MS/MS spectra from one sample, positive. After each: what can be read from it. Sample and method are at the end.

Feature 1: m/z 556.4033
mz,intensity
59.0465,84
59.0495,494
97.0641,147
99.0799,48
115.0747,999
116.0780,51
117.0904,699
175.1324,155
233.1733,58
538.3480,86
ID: C27H58NO10+; most likely C27H54O10 as [M+NH4]+. No structure assigned. Class: Organooxygen compounds. Confidence 0.86. tR 8.1 min.

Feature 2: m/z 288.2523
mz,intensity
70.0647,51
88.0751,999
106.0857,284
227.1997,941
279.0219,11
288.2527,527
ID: Tentatively Lauryl diethanolamide, CCCCCCCCCCCC(=O)N(CCO)CCO or a related isomer (C16H33NO3, [M+H]+). Class: Fatty Acyls. Confidence 0.61. tR 8.1 min.
Possible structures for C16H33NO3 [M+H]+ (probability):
- Lauryl diethanolamide, CCCCCCCCCCCC(=O)N(CCO)CCO (61%)
- 2-(2-hydroxyethylamino)ethyl dodecanoate, CCCCCCCCCCCC(=O)OCCNCCO (6%)
- not listed (33%)

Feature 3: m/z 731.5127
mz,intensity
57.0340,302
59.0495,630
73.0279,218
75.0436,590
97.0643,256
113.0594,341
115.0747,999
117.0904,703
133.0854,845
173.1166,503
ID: C36H75O14+; most likely C36H74O14 as [M+H]+. No structure assigned. Confidence 0.73. tR 8.1 min.

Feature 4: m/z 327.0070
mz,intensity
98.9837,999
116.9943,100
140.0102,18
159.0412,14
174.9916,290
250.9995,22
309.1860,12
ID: Best ion formula, uncertain: C9H19Cl3O4P+. Class: Organic phosphoric acids and derivatives. Confidence 0.88. tR 8.2 min.
Possible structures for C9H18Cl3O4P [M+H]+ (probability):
- Tris(1-chloro-2-propyl)phosphate, CC(CCl)OP(=O)(OC(C)CCl)OC(C)CCl (30%)
- Tris(2-chloropropyl) phosphate, CC(Cl)COP(=O)(OCC(C)Cl)OCC(C)Cl (4%)
- not listed (66%)

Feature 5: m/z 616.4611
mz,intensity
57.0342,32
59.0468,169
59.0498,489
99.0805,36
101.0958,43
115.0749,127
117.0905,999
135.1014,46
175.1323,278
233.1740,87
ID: [M+NH4]+ of C30H62O11; best candidate, uncertain: PPG (10), CC(O)COC(C)COC(C)COC(C)COC(C)COC(C)COC(C)COC(C)COC(C)COC(C)CO. Class: Organooxygen compounds. Confidence 0.65. tR 8.2 min.
Possible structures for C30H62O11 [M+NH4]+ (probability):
- PPG (10), CC(O)COC(C)COC(C)COC(C)COC(C)COC(C)COC(C)COC(C)COC(C)COC(C)CO (65%)
- CC(O)COC(C)COC(C)COC(C)COC(C)COCC(C)OCC(C)OCC(C)OCC(C)OCC(C)O (7%)
- not listed (28%)

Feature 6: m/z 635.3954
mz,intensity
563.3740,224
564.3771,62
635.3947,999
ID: Best ion formula, uncertain: C30H60NaO12+. Confidence 0.63. tR 8.4 min.
Possible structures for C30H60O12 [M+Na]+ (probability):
- CCCCCCCCCOCCOCCOCCOCCOCCOCCOCCOCCOCCOCCC(=O)O (in silico) (16%)
- not listed (84%)

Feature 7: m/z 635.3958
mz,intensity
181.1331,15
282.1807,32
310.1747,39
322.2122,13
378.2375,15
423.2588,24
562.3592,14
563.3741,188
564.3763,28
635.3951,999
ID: C30H60NaO12+; most likely C30H60O12 as [M+Na]+. No structure assigned. Another ion of the same compound would help confirm this. Confidence 0.71. tR 8.4 min.

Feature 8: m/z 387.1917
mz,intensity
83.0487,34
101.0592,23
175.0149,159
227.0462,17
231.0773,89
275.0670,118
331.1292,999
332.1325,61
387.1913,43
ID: Best ion formula, uncertain: C21H27N2O5+. This scan alone may not settle the call. tR 8.4 min.

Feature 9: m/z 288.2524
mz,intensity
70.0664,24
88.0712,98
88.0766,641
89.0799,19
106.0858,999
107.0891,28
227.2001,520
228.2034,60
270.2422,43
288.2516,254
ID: Likely Lauryl diethanolamide, CCCCCCCCCCCC(=O)N(CCO)CCO or a close isomer (C16H33NO3, [M+H]+). Class: Fatty Acyls. Confidence 0.86. tR 8.6 min.
Possible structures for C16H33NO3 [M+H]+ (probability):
- Lauryl diethanolamide, CCCCCCCCCCCC(=O)N(CCO)CCO (86%)
- not listed (14%)

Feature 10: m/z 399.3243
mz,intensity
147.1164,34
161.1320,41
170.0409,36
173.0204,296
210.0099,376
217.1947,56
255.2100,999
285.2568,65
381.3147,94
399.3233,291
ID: C27H43O2+; most likely C27H42O2 as [M+H]+. No structure assigned. Class: Prenol lipids. Confidence 0.76. tR 8.6 min.
Possible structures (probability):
- Tigogenin, CC1CCC2(OC1)OC1CC3C4CCC5CC(O)CCC5(C)C4CCC3(C)C1C2C as [M+H-H2O]+ (7%)
- CC1CCC2(OC1)OC1CC3C4CCC5C=CCCC5(C)C4CCC3(C)C1C2C as [M+H]+ (in silico) (6%)
- not listed (87%)

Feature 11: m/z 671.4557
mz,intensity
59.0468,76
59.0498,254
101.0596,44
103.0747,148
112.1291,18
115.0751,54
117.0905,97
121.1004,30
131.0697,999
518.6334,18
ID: Best ion formula, uncertain: C33H67O13+. Confidence 0.66. tR 8.7 min.
Possible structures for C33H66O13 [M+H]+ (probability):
- CC(O)COC(C)COC(C)COC(C)COC(C)COC(C)COC(C)COC(C)COC(C)COC(C)COCCC(=O)O (27%)
- not listed (73%)

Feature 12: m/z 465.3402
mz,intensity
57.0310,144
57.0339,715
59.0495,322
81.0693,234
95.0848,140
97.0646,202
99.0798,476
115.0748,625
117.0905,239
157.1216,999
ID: C24H49O8+; most likely C24H48O8 as [M+H]+. No structure assigned. Confidence 0.76. tR 8.8 min.

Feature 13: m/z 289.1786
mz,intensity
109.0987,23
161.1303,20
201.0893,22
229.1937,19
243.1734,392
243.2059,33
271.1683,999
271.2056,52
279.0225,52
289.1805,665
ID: Formula candidates: C18H25O3+ 0.95. If right, neutral C18H24O3, [M+H]+. Neutral losses: H2O to 271.1683, CH2O2 to 243.1734. tR 8.8 min.

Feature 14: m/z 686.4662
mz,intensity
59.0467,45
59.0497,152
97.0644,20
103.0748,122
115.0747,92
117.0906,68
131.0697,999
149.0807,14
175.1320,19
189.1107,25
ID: Best ion formula, uncertain: C33H68NO13+. Confidence 0.68. tR 8.8 min.

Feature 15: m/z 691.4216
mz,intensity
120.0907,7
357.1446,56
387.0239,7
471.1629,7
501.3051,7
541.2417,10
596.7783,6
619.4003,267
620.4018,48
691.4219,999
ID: Best ion formula, uncertain: C33H64NaO13+. Another ion of the same compound would help confirm this. Confidence 0.73. tR 8.9 min.

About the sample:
Source given for the study: environmental samples
Mass spectrometer: LTQ Orbitrap Elite
Study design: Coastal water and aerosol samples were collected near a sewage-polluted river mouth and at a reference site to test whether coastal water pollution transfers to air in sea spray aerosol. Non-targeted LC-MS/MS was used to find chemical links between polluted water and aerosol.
Run details: material: sea spray aerosol on filter
Study: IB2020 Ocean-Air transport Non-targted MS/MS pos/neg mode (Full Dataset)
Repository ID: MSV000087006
